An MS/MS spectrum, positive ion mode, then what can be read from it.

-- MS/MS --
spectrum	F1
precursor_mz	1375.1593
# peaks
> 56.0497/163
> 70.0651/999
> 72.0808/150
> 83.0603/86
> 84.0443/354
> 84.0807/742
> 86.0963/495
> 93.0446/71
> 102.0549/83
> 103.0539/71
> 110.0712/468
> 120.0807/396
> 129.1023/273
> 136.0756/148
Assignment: Small ions: 136.0756 C8H10NO+, 129.1023 C6H13N2O+, 120.0807 C8H10N+, 110.0712 C5H8N3+, 103.0539 C8H7+, 102.0549 C4H8NO2+, 93.0446 C5H5N2+, 86.0963 C5H12N+, 84.0807 C5H10N+, 84.0443 C4H6NO+, 83.0603 C4H7N2+, 72.0808 C4H10N+, 70.0651 C4H8N+, 56.0497 C3H6N+. It comes off at 5.8 min.

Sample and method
Sample origin: Mus musculus
Mass spectrometer: Q Exactive
Material: blood serum
Extract: 70% methanol
Data set: BAAT knockout mouse metabolome
Keywords: Mouse, bile acid, BAAT
